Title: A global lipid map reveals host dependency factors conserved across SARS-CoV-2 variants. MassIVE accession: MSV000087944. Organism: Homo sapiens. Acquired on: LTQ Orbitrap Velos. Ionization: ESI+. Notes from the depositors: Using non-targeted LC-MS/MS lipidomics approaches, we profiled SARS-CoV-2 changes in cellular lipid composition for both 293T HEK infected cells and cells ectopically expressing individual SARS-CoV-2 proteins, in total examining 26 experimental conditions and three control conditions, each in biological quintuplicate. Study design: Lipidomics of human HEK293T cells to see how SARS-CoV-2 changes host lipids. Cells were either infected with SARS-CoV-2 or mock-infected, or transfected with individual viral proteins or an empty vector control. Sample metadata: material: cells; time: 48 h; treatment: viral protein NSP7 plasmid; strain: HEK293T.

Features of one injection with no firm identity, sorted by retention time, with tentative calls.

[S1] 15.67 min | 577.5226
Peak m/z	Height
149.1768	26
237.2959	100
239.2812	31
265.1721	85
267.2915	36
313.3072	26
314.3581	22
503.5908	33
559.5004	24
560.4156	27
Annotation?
Composition C37H69O4+; not identified further. This scan alone may not settle the call. Much of the strong signal is not assigned to this ion.

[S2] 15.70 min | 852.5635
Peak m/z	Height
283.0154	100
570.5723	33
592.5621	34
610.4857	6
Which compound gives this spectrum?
Tentative composition C43H83NO13P+. This scan alone may not settle the call.

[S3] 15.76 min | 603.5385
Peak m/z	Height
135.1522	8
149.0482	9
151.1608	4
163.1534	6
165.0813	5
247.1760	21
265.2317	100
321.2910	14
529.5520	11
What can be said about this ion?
Composition C39H71O4+; not identified further. This scan alone may not settle the call. Much of the strong signal is not assigned to this ion.

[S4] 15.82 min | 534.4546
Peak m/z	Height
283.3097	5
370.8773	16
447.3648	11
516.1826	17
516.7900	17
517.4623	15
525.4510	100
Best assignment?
Tentative composition C33H60NO4+. This scan alone may not settle the call. Much of the strong signal is not assigned to this ion.

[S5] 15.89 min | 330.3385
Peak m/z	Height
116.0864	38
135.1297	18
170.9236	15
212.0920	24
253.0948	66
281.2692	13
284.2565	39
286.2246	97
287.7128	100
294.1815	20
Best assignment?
Composition C20H44NO2+; not identified further. Much of the strong signal is not assigned to this ion.

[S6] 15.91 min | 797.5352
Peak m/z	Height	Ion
120.9668	33
195.0040	6	C3H9NaO6P+
339.2913	100	C21H39O3+
361.2734	12	C21H38NaO3+
459.2508	86	C21H41NaO7P+
Which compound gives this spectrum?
Tentative composition C42H79NaO10P+.

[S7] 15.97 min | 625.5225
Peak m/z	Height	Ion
91.0548	32	C7H7+
93.0704	27	C7H9+
95.0861	53	C7H11+
105.0705	22	C8H9+
109.1019	32	C8H13+
117.0706	21	C9H9+
119.0863	26	C9H11+
131.0864	32	C10H11+
341.3071	100	C21H41O3+
625.5228	54	C41H69O4+ (precursor)
Best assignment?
Tentative composition C41H69O4+.

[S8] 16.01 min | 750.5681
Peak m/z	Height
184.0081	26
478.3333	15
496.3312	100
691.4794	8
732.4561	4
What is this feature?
Tentative composition C40H81NO9P+. This scan alone may not settle the call. Much of the strong signal is not assigned to this ion.

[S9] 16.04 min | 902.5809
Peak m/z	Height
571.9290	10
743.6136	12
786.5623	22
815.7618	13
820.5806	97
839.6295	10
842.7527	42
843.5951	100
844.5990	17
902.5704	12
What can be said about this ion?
Tentative composition C47H85NO13P+. This scan alone may not settle the call. Much of the strong signal is not assigned to this ion.

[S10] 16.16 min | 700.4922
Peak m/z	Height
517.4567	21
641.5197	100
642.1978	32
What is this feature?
Composition C36H72NNaO8P+; not identified further. This scan alone may not settle the call.

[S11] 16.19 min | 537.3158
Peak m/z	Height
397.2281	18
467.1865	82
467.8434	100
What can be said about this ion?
Tentative composition C33H46O4P+. This scan alone may not settle the call. Much of the strong signal is not assigned to this ion.

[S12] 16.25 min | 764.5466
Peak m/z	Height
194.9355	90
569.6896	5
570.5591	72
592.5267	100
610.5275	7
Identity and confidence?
Tentative composition C40H79NO10P+. This scan alone may not settle the call.

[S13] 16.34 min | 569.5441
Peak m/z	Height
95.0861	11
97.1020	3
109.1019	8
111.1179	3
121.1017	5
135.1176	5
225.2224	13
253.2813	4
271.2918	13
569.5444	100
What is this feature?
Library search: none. No formula scored well. Small ions: 135.1176 C10H15+, 121.1017 C9H13+, 111.1179 C8H15+, 109.1019 C8H13+, 97.1020 C7H13+, 95.0861 C7H11+.

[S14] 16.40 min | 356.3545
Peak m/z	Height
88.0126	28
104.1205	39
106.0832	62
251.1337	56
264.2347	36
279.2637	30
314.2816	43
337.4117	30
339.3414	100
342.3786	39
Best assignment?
Composition C22H46NO2+; not identified further. This scan alone may not settle the call. Much of the strong signal is not assigned to this ion.

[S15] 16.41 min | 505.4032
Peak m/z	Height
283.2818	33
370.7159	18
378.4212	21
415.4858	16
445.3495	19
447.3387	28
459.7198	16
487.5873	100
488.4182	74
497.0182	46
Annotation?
Tentative composition C30H53N2O4+. This scan alone may not settle the call. Much of the strong signal is not assigned to this ion.

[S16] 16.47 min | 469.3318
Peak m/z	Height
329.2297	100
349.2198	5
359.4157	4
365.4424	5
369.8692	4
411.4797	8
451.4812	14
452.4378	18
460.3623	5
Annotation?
Tentative composition C28H46NaO4+. This scan alone may not settle the call. Much of the strong signal is not assigned to this ion.

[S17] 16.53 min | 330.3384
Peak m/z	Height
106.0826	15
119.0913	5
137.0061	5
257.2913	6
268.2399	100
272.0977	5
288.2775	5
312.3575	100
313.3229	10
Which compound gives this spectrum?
Tentative composition C20H44NO2+. Much of the strong signal is not assigned to this ion.

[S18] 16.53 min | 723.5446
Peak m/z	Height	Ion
540.5123	11
664.5057	100	C37H72NNaO5P+
665.1681	54
What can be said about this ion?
[M+Na]+ of SM 34:2;O2, C39H77N2O6P. This scan alone may not settle the call.

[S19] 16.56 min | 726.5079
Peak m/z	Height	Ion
146.9828	100	C2H5NaO4P+
521.4598	44	C33H61O4+
542.4847	4
543.4413	65	C33H60NaO4+
667.4344	25	C35H65NaO8P+
726.5079	10	C38H74NNaO8P+ (precursor)
Which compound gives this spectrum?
C38H74NNaO8P+; most likely C38H74NO8P as [M+Na]+. No structure assigned. Class: Glycerophospholipids.

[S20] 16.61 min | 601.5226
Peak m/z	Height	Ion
93.0703	44	C7H9+
95.0860	66	C7H11+
107.0860	26	C8H11+
109.1016	33	C8H13+
121.1018	27	C9H13+
123.1175	22	C9H15+
135.1174	19	C10H15+
313.2752	100	C19H37O3+
341.3062	18	C21H41O3+
601.5230	58	C39H69O4+ (precursor)
Best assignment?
Tentative composition C39H69O4+.

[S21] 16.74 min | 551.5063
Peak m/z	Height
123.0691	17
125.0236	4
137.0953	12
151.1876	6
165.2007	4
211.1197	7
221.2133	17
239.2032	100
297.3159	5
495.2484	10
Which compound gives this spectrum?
Composition C35H67O4+; not identified further. This scan alone may not settle the call. Much of the strong signal is not assigned to this ion.

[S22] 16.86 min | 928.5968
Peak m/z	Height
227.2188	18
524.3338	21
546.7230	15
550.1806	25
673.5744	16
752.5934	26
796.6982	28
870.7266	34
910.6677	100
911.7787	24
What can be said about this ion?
Tentative composition C49H87NO13P+. This scan alone may not settle the call.

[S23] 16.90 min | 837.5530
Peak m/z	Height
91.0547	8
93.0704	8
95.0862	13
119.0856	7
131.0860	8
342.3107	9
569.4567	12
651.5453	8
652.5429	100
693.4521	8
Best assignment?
Composition C46H79NO10P+; not identified further. What was isolated is the M+1 isotope of that ion.

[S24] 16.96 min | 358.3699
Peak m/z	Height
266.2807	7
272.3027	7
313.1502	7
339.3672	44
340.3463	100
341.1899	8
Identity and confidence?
Tentative composition C22H48NO2+.

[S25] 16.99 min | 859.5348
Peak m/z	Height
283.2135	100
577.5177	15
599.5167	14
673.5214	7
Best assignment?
Tentative composition C43H81NaO13P+. This scan alone may not settle the call.

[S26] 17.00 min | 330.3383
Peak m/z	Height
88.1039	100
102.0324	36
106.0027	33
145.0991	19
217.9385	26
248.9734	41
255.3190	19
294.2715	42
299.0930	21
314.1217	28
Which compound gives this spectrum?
Tentative composition C20H44NO2+. Much of the strong signal is not assigned to this ion.

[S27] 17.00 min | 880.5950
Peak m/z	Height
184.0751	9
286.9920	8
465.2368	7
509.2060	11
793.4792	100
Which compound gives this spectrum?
Tentative composition C45H87NO13P+. This scan alone may not settle the call.

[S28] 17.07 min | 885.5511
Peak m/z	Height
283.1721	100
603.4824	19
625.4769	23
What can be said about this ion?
Tentative composition C45H83NaO13P+. This scan alone may not settle the call.

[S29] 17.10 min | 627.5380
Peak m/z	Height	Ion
91.0547	28	C7H7+
93.0704	20	C7H9+
95.0860	54	C7H11+
105.0705	21	C8H9+
109.1018	27	C8H13+
119.0862	33	C9H11+
133.1020	21	C10H13+
203.1805	27	C15H23+
341.3069	100	C21H41O3+
627.5381	35	C41H71O4+ (precursor)
Best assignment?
Tentative composition C41H71O4+.

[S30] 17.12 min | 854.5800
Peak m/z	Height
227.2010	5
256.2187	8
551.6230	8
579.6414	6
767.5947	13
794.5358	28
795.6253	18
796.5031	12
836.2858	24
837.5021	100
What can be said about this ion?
Tentative composition C43H85NO13P+.

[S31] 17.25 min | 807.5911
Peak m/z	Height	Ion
184.0480	100	C7H8N2O4+•
185.1455	8
577.6519	4
719.5458	27
720.6459	16
Identity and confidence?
Tentatively the lipid PC 34:2;O2 (C42H80NO10P, [M+NH4]+). This scan alone may not settle the call.

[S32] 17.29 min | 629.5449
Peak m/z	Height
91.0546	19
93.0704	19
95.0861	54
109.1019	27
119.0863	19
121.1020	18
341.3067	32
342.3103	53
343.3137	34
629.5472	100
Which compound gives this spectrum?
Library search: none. No formula scored well. Small ions: 121.1020 C9H13+, 119.0863 C9H11+, 109.1019 C8H13+, 95.0861 C7H11+, 93.0704 C7H9+, 91.0546 C7H7+.

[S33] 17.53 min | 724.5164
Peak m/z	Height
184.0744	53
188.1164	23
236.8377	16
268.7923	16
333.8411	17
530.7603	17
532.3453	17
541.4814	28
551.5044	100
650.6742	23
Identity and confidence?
Tentative composition C37H75NO10P+. This scan alone may not settle the call.

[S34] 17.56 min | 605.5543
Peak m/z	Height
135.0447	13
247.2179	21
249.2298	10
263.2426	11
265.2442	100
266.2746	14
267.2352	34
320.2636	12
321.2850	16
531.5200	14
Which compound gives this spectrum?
Tentative composition C39H73O4+. This scan alone may not settle the call. Much of the strong signal is not assigned to this ion.
